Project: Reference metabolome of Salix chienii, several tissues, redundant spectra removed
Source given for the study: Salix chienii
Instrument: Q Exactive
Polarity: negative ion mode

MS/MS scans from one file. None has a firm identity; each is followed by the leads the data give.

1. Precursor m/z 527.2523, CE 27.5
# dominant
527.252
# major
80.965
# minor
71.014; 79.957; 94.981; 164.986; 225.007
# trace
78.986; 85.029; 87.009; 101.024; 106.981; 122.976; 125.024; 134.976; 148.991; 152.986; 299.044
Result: Tentatively the lipid SQMG 14:0 (C23H44O11S, [M-H]-). Estimated probability 0.52.
Peak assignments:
527.252 = C23H43O11S- precursor
299.044 = C9H15O9S-
225.007 = C6H9O7S-
164.986 = C4H5O5S-
152.986 = C3H5O5S-
148.991 = C4H5O4S-
134.976 = C3H3O4S-
125.024 = C6H5O3-
122.976 = C2H3O4S-
106.981 = C2H3O3S-
101.024 = C4H5O3-
94.981 = CH3O3S-
87.009 = C3H3O3-
85.029 = C4H5O2-
80.965 = HO3S-
78.986 = CH3O2S-
71.014 = C3H3O2-

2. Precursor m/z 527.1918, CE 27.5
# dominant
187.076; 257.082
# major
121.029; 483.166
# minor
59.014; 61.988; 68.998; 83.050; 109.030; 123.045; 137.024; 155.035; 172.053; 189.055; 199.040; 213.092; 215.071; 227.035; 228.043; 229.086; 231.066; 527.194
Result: Ion formula probably C28H31O10-. Estimated probability 0.83.
Peak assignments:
527.194 = C28H31O10- precursor
483.166 = C26H27O9- (C2H4O lost)
257.082 = C15H13O4-
231.066 = C13H11O4-
227.035 = C13H7O4-
215.071 = C13H11O3-
213.092 = C14H13O2-
199.040 = C12H7O3-
189.055 = C11H9O3-
187.076 = C12H11O2-
172.053 = C11H8O2-•
155.035 = C7H7O4-
137.024 = C7H5O3-
123.045 = C7H7O2-
121.029 = C7H5O2-
109.030 = C6H5O2-
83.050 = C5H7O-
68.998 = C3HO2-
59.014 = C2H3O2-

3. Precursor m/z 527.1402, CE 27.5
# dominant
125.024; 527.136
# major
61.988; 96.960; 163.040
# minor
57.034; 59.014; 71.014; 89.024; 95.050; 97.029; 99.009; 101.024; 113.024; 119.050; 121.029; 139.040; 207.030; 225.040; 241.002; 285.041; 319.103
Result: Small ions: 113.024 C5H5O3-, 101.024 C4H5O3-, 99.009 C4H3O3-, 89.024 C3H5O3-, 71.014 C3H3O2-, 59.014 C2H3O2-, 57.034 C3H5O-. Formula: undetermined. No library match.

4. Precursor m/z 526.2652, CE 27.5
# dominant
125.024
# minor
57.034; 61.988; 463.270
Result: Ranked ion formulas (unconfirmed): C26H40NO10- (score 0.83, explains 78%). Under C26H40NO10-: fragment formulas: 125.024 C6H5O3-, 57.034 C3H5O-. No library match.

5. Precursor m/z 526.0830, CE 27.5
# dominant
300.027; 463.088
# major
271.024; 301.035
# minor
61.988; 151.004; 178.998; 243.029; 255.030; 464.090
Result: Ranked ion formulas (unconfirmed): C14H25NO18P- (score 0.11, explains 93%). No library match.

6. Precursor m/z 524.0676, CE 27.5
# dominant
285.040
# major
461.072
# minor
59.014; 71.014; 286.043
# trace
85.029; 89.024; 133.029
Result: Ranked ion formulas (unconfirmed): C21H18NO15- (score 0.89, explains 86%). If right, neutral C21H19NO15, [M-H]-. Under C21H18NO15-: assigned ions: 285.040 C15H9O6-, 133.029 C8H5O2-, 89.024 C3H5O3-, 85.029 C4H5O2-, 71.014 C3H3O2-, 59.014 C2H3O2-. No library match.

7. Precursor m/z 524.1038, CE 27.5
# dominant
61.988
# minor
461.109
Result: Ranked ion formulas (unconfirmed): C26H22NO9S- (score 0.12, explains 100%). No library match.

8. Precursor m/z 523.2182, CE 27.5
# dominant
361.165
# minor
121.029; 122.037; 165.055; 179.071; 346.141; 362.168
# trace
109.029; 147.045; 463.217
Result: Tentatively Secoisolariciresinol monoglucoside, COc1cc(CC(CO)C(COC2OC(CO)C(O)C(O)C2O)Cc2ccc(O)c(OC)c2)ccc1O or a related isomer (C26H36O11, [M-H]-). Class: Lignan glycosides. Estimated probability 0.56.
Candidates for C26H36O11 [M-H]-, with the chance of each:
Secoisolariciresinol monoglucoside, COc1cc(CC(CO)C(COC2OC(CO)C(O)C(O)C2O)Cc2ccc(O)c(OC)c2)ccc1O 56%
something else 44%
Peak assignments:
361.165 = C20H25O6-
179.071 = C10H11O3-
165.055 = C9H9O3-
147.045 = C9H7O2-
122.037 = C7H6O2-•
121.029 = C7H5O2-
109.029 = C6H5O2-

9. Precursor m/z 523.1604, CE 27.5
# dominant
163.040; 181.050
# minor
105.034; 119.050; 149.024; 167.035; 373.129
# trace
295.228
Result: C28H27O10-; most likely C28H28O10 as [M-H]-. No structure assigned. Estimated probability 0.87.
Candidates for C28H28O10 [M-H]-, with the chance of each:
Thielavin Z1, COc1c(C)c(OC(=O)c2c(C)cc(O)c(C)c2O)cc(C)c1C(=O)Oc1cc(C)c(C(=O)O)c(O)c1C 30%
Thielavin X, COc1c(C)c(OC(=O)c2c(C)cc(O)cc2O)c(C)c(C)c1C(=O)Oc1cc(C)c(C(=O)O)c(O)c1C 29%
colletotric acid, COc1c(C)c(OC(=O)c2c(C)cc(O)cc2O)c(C)c(C(=O)Oc2cc(O)c(C(=O)O)c(C)c2C)c1C 12%
Thielavin Z, COc1cc(OC(=O)c2c(C)cc(O)c(C)c2O)c(C)c(C)c1C(=O)Oc1cc(C)c(C(=O)O)c(O)c1C 6%
something else 23%
Peak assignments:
373.129 = C20H21O7-
181.050 = C9H9O4-
167.035 = C8H7O4-
163.040 = C9H7O3-
149.024 = C8H5O3-
119.050 = C8H7O-
105.034 = C7H5O-
